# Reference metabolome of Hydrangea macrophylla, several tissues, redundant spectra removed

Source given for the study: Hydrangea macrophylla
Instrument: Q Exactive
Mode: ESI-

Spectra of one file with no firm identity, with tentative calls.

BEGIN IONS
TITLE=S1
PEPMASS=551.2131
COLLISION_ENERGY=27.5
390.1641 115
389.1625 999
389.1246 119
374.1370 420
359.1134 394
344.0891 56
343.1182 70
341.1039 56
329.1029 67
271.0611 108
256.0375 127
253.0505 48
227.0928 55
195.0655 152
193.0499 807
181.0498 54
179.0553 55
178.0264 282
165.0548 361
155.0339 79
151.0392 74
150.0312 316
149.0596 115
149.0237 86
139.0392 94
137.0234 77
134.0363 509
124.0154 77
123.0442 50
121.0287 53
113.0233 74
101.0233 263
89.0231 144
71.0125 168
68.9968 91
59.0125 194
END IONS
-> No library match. Formula: undetermined. Precursor loses C6H10O5 to 389.1625. Fragments with one fitting formula: 150.0312 C6H4N3O2-.

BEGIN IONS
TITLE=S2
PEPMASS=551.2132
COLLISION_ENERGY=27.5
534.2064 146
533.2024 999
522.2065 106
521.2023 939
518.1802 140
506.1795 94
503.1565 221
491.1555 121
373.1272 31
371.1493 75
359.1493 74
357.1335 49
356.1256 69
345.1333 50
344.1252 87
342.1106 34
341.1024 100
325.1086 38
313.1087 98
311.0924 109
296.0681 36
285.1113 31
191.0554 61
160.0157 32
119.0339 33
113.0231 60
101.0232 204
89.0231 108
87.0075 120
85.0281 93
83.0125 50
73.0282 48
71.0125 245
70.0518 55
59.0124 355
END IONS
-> Composition C27H35O12-; not identified further.

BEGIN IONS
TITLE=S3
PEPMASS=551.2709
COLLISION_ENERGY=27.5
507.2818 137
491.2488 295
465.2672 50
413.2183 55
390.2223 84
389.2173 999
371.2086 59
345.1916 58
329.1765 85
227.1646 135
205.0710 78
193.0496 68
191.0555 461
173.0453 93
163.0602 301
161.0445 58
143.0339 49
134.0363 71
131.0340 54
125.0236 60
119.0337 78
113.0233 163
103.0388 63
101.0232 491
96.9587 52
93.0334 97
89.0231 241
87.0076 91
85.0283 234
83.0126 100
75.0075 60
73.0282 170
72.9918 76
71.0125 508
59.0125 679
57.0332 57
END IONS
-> Composition C25H43O13-; not identified further.

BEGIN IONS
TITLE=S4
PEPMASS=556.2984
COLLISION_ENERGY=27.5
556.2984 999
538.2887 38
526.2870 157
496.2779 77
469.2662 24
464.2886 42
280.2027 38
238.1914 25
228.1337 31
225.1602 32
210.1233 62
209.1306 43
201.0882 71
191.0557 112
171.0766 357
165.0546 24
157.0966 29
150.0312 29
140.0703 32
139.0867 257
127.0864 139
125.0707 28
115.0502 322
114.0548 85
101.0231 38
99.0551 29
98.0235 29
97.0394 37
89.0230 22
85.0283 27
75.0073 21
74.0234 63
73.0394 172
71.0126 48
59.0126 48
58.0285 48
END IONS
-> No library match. Formula: undetermined. Precursor loses H2O to 538.2887, C2H4O2 to 496.2779. Fragments with one fitting formula: 150.0312 C6H4N3O2-.

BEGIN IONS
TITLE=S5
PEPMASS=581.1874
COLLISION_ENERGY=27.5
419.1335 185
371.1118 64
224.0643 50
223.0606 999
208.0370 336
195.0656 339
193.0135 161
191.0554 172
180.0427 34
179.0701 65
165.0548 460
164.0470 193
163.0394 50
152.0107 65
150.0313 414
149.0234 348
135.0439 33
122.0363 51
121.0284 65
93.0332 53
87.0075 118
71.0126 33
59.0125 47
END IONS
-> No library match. Formula: undetermined. Fragments with one fitting formula: 150.0313 C6H4N3O2-, 122.0363 C5H4N3O-.

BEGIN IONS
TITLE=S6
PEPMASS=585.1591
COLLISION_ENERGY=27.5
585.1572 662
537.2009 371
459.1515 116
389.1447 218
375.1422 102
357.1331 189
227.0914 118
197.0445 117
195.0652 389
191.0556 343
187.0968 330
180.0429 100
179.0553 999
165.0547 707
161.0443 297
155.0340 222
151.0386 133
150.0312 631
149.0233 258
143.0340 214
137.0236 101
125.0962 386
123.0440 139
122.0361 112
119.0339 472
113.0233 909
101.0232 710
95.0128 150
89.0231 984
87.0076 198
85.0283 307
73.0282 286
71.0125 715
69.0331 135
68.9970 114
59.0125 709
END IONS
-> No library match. Formula: undetermined. Fragments with one fitting formula: 150.0312 C6H4N3O2-, 122.0361 C5H4N3O-.

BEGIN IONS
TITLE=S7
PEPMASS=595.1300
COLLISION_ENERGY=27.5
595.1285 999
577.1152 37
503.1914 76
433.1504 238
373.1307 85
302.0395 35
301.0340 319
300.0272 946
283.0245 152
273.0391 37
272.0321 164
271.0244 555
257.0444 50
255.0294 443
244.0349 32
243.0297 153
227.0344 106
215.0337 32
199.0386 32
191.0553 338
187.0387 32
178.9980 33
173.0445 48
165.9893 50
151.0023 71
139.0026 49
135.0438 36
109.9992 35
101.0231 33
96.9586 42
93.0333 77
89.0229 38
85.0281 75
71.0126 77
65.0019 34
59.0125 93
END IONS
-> Likely formula C26H28O16 ([M-H]-, ion C26H27O16-).

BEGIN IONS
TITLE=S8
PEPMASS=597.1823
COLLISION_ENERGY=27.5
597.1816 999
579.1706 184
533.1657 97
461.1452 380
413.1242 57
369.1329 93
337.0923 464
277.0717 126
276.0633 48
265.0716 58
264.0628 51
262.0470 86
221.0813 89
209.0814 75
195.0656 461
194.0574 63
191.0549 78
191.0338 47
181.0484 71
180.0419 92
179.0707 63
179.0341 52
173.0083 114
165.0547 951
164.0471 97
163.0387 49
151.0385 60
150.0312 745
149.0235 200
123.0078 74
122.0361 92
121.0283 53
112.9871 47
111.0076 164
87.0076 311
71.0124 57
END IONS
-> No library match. Formula: undetermined. Fragments with one fitting formula: 150.0312 C6H4N3O2-, 122.0361 C5H4N3O-.
